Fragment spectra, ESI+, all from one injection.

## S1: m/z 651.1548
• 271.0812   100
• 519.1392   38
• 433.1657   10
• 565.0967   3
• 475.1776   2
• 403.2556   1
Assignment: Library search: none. Candidate ion formulas, none certain: C21H37N2O17P2+ (score 0.12, explains 100%). Retention 47.3 min. CE 35.

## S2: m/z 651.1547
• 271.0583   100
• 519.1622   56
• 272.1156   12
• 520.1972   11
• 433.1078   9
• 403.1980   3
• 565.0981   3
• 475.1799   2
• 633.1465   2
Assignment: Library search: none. Candidate ion formulas, none certain: C37H26F3N2O4S+ (score 0.23, explains 100%). Retention 47.3 min. CE 35.

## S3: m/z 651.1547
• 271.0810   100 C12H15O7+
• 519.1254   64
• 433.1061   8
• 403.2598   3
• 565.0382   3
• 475.2516   2
• 313.1862   1
Assignment: Best ion formula, uncertain: C29H31O17+. A better scan would help confirm this. Retention 47.3 min. CE 35.
Chance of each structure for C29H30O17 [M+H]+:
- Malonylapiin, O=C(O)CC(=O)OCC1OC(Oc2cc(O)c3c(=O)cc(-c4ccc(O)cc4)oc3c2)C(OC2OCC(O)(CO)C2O)C(O)C1O (0.17)
- none of these (0.83)

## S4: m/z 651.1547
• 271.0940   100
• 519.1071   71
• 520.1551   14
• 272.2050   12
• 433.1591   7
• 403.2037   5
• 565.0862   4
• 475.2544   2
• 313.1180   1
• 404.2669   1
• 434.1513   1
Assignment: Best ion formula, uncertain: C29H31O17+. A better scan would help confirm this. Retention 47.4 min. CE 35.

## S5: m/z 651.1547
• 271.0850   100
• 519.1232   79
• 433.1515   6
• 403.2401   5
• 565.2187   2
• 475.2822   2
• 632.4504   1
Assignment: Best ion formula, uncertain: C29H31O17+. A better scan would help confirm this. Some main peaks are unassigned, so the spectrum may be mixed. Retention 47.4 min. CE 35.

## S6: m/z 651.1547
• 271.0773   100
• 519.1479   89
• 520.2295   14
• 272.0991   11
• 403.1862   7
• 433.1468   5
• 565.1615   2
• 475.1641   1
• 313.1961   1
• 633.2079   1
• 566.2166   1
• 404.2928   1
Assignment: Best ion formula, uncertain: C29H31O17+. A better scan would help confirm this. Retention 47.4 min. CE 35.

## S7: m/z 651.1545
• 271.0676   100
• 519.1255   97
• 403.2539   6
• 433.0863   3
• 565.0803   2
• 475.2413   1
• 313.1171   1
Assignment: Best ion formula, uncertain: C29H31O17+. A better scan would help confirm this. Retention 47.4 min. CE 35.

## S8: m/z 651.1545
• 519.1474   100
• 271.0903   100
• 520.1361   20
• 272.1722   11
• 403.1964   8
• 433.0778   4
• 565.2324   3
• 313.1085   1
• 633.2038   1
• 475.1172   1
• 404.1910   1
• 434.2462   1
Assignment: Best ion formula, uncertain: C29H31O17+. A better scan would help confirm this. Retention 47.4 min. CE 35.

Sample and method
Listed for the study as a whole: Petroselinum crispum, blank sample
MS platform: LTQ-FT (Thermo Fisher Scientific)
Sample: cultivar: Paramount; tissue: shoot; organism: Petroselinum crispum; treatment: cultivation shelf grown
Study: LC-MS analysis of parsley
